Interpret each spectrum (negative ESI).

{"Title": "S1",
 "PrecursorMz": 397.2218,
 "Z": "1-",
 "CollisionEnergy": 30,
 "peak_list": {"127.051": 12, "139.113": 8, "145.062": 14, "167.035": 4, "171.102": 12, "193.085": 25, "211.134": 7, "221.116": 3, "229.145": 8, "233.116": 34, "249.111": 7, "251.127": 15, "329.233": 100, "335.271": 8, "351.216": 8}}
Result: Tentative composition C21H33O7-. Eluted at 0.9 min.
Annotated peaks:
  m/z 139.113 C9H15O-
  m/z 167.035 C8H7O4-
  m/z 171.102 C9H15O3-
  m/z 211.134 C12H19O3-
  m/z 229.145 C12H21O4-
  m/z 351.216 C20H31O5- loss of CH2O2

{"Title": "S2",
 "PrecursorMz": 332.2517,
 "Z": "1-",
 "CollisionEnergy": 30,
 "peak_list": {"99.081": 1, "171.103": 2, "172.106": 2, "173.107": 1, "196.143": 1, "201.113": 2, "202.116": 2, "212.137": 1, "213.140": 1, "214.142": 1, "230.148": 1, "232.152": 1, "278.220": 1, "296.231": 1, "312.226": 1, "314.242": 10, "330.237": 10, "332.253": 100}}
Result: Ion formula C18H35O5-; adduct and structure open. What was isolated is the M+1 isotope of that ion. Eluted at 0.9 min.

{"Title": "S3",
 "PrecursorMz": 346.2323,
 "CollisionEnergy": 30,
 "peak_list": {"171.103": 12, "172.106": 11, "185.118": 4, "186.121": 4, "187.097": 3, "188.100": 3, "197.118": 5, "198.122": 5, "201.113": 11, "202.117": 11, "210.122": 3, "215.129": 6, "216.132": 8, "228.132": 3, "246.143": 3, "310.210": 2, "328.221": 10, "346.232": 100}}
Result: Ion formula C18H33O6-; adduct and structure open. What was isolated is the M+1 isotope of that ion. Eluted at 0.8 min.

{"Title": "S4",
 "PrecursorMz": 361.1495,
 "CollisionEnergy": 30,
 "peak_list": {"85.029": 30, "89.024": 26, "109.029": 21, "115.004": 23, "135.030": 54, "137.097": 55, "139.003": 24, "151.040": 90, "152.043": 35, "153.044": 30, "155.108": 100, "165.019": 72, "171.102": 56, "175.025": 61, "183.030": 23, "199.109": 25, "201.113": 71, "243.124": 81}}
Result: Tentative composition C16H25O9-. This ion alone may not settle the call. The spectrum may be mixed. Eluted at 0.8 min.
Annotated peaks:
  m/z 85.029 C4H5O2-
  m/z 89.024 C3H5O3-
  m/z 109.029 C6H5O2-
  m/z 115.004 C4H3O4-
  m/z 135.030 C4H7O5-
  m/z 137.097 C9H13O-
  m/z 151.040 C8H7O3-
  m/z 155.108 C9H15O2-
  m/z 165.019 C8H5O4-
  m/z 171.102 C9H15O3-
  m/z 175.025 C6H7O6-
  m/z 183.030 C8H7O5-
  m/z 201.113 C10H17O4-
  m/z 243.124 C12H19O5-

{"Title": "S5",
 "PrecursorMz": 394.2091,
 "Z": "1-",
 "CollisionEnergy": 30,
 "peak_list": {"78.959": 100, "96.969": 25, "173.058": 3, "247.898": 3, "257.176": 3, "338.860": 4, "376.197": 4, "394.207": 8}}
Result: C18H34O7P-; most likely C18H35O7P as [M-H]-. No structure assigned. What was isolated is the M+1 isotope of that ion. Eluted at 0.9 min.

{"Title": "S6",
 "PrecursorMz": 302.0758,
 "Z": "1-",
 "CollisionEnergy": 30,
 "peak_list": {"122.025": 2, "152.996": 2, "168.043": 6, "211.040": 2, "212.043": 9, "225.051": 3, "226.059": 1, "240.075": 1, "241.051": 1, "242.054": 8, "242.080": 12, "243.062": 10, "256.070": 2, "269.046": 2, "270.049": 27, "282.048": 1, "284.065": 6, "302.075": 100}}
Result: Ion formula C16H13O6-; adduct and structure open. What was isolated is the M+1 isotope of that ion. Eluted at 0.8 min.

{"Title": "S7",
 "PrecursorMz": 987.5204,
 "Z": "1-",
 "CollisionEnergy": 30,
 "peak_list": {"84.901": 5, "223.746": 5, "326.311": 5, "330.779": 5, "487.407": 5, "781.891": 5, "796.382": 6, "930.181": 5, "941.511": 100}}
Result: Tentative composition C49H79O20-. Eluted at 0.8 min.
Annotated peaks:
  m/z 941.511 C48H77O18- loss of CH2O2

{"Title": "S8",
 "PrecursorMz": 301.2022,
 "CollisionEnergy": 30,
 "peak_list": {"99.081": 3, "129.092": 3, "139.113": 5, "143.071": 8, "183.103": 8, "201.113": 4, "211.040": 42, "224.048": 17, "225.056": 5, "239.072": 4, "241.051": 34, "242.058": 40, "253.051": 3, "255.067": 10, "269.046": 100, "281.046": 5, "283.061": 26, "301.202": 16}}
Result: Ion formula C16H29O5-; adduct and structure open. This ion alone may not settle the call. The spectrum may be mixed. Eluted at 0.8 min.

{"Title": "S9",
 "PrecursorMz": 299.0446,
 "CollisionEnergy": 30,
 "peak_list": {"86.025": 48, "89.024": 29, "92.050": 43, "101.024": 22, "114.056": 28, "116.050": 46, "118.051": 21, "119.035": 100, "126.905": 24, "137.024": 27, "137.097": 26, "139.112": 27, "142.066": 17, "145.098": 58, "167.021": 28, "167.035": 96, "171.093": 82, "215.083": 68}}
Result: Formula candidates: C12H12ClN2O5-, score 0.17. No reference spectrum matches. The spectrum may be mixed. Eluted at 0.7 min.

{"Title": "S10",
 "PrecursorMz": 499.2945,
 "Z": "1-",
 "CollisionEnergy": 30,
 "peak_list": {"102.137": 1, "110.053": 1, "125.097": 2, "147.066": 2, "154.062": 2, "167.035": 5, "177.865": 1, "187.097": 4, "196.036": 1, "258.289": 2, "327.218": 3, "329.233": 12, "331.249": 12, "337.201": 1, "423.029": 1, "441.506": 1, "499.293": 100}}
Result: Tentative composition C26H44NO6S-. What was isolated is the M+1 isotope of that ion. Eluted at 1.0 min.

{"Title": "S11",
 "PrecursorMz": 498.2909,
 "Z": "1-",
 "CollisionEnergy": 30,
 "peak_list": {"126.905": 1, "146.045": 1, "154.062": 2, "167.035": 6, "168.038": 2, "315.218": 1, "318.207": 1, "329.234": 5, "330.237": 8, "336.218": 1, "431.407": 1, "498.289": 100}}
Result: Tentative composition C26H44NO6S-. A better scan would help confirm this. Eluted at 0.9 min.
Chance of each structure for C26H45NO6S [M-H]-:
  0.24 Taurodeoxycholic acid, CC(CCC(=O)NCCS(=O)(=O)O)C1CCC2C3CCC4CC(O)CCC4(C)C3CC(O)C12C
  0.03 CC(CCC(=O)NCCS(=O)(=O)O)C1CCC2C1C(C)CC1C2C(O)CC2CC(O)CCC21C
  0.03 CC(CCC(=O)NCCOS(=O)(=O)O)C1CCC2C3CCC4CC(O)CCC4(C)C3CCC12C
  0.70 other
Annotated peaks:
  m/z 146.045 C5H8NO4-
  m/z 167.035 C8H7O4-
  m/z 315.218 C17H31O5-
  m/z 318.207 C19H28NO3-
  m/z 329.234 C18H33O5-
  m/z 336.218 C19H30NO4-
  m/z 498.289 C26H44NO6S- (precursor)

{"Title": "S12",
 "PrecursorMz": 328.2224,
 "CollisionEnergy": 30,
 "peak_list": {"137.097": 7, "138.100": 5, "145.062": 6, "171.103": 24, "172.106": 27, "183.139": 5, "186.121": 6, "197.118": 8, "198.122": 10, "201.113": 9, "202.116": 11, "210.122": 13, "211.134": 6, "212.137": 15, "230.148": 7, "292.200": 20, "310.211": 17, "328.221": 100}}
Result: Ion formula C18H31O5-; adduct and structure open. What was isolated is the M+1 isotope of that ion. Eluted at 0.8 min.

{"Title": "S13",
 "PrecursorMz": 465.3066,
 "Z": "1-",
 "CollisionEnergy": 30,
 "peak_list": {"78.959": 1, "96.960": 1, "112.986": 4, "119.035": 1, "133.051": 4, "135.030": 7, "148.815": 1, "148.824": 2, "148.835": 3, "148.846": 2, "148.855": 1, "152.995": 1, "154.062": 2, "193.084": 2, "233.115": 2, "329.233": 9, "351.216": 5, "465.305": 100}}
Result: [M-H]- of C26H43NO6; a weak lead is glycocholic acid, CC(CCC(=O)NCC(=O)O)C1CCC2C3C(O)CC4CC(O)CCC4(C)C3CC(O)C12C or something close to it. What was isolated is the M+1 isotope of that ion. Eluted at 0.9 min.

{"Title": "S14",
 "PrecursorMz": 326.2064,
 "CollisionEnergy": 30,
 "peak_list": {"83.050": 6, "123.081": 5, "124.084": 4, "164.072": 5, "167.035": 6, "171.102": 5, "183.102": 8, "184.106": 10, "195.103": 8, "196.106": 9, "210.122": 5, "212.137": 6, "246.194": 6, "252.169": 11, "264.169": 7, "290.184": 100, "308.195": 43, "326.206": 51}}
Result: Ion formula C18H29O5-; adduct and structure open. What was isolated is the M+1 isotope of that ion. Eluted at 0.8 min.

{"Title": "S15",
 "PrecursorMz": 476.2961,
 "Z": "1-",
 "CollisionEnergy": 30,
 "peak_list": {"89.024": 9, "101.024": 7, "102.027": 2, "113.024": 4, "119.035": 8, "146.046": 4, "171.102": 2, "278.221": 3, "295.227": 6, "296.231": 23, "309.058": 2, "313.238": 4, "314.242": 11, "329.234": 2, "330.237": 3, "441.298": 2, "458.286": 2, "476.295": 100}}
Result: Ion formula C24H43O9-; adduct and structure open. What was isolated is the M+1 isotope of that ion. Eluted at 1.0 min.

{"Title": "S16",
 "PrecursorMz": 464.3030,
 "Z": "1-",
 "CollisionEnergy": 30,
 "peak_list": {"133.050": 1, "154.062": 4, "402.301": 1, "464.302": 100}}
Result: Tentative composition C26H42NO6-. A better scan would help confirm this. Eluted at 0.9 min.

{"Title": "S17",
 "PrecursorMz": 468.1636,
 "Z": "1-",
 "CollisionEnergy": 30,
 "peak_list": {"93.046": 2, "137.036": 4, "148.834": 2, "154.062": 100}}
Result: Formula candidates: C20H26N3O10-, score 0.45; C21H30N3O5S2-, score 0.09. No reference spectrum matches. Eluted at 0.8 min.

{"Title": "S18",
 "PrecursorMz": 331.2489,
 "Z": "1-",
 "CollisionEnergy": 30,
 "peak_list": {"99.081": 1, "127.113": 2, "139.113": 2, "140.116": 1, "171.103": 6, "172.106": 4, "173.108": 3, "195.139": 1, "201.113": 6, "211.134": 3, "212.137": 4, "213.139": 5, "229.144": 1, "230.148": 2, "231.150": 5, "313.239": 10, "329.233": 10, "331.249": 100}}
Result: C18H35O5-; most likely C18H36O5 as [M-H]-. No structure assigned. Eluted at 0.8 min.

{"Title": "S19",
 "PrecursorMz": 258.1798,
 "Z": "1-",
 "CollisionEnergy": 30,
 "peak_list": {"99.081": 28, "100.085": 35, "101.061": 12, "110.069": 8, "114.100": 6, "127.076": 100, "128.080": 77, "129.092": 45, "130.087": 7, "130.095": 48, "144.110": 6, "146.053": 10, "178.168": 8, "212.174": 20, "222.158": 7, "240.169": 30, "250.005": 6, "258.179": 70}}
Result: Ion formula C14H25O4-; adduct and structure open. What was isolated is the M+1 isotope of that ion. Eluted at 0.9 min.

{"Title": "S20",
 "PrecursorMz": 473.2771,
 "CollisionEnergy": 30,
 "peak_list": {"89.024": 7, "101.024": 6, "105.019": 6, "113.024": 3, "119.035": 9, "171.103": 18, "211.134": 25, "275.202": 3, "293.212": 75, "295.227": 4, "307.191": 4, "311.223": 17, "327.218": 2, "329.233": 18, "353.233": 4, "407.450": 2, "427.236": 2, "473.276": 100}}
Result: Tentative composition C24H41O9-. Likely class: Fatty Acyls. Eluted at 0.9 min.
Annotated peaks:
  m/z 89.024 C3H5O3-
  m/z 101.024 C4H5O3-
  m/z 105.019 C3H5O4-
  m/z 113.024 C5H5O3-
  m/z 119.035 C4H7O4-
  m/z 171.103 C9H15O3-
  m/z 211.134 C12H19O3-
  m/z 275.202 C18H27O2-
  m/z 293.212 C18H29O3-
  m/z 295.227 C18H31O3-
  m/z 307.191 C18H27O4-
  m/z 311.223 C18H31O4-
  m/z 329.233 C18H33O5-
  m/z 353.233 C20H33O5-
  m/z 473.276 C24H41O9- (precursor)

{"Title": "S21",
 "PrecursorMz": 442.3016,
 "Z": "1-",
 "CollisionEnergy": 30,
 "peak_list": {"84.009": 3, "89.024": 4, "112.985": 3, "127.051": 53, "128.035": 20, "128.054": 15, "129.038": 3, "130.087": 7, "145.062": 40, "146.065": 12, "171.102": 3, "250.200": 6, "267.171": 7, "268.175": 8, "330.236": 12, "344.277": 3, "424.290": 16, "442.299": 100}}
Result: C23H41N2O6-; most likely C23H42N2O6 as [M-H]-. No structure assigned. Likely class: Carboxylic acids and derivatives. What was isolated is the M+1 isotope of that ion. Eluted at 0.9 min.

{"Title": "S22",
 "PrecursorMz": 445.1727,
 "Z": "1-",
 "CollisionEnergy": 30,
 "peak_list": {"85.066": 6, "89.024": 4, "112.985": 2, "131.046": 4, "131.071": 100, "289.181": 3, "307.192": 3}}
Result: Tentative composition C20H29O11-. Eluted at 0.8 min.
Chance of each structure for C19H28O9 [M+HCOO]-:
  0.14 CCC(C)C(O)C(=O)OCc1ccc(OC2OC(CO)C(O)C(O)C2O)cc1 (in silico)
  0.86 other
Annotated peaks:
  m/z 85.066 C5H9O-
  m/z 131.071 C6H11O3-

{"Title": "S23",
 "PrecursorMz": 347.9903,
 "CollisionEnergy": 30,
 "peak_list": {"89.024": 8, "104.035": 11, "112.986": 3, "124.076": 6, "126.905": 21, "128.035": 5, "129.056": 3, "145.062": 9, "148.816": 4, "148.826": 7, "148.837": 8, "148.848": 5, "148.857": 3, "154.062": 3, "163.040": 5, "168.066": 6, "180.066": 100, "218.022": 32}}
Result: No formula scored well. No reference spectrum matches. The spectrum may be mixed. Eluted at 0.7 min.

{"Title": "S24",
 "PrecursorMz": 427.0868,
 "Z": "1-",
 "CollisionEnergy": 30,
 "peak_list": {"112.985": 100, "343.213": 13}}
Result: Tentative composition C16H20NaO12-. This ion alone may not settle the call. Eluted at 0.8 min.
Annotated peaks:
  m/z 112.985 C2H2NaO4-

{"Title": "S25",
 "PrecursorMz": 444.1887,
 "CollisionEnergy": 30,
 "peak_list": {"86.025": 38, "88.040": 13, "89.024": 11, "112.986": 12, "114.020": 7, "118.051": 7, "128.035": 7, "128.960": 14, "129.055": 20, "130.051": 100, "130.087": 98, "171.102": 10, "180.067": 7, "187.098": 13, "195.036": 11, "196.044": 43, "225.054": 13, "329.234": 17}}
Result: No formula scored well. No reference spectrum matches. The spectrum may be mixed. Eluted at 0.7 min.

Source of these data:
Species: Helicoverpa armigera
MS platform: Thermo Fusion Tribrid Orbitrap
Sample: method: negative mode; time: late response (48 h); material: whole larvae; treatment: artificial diet (control); medium: artificial diet; chromatography: Reversed phase; ACQUITY UPLC HSS T3 (100 x 2.1mm,1.8um)
Data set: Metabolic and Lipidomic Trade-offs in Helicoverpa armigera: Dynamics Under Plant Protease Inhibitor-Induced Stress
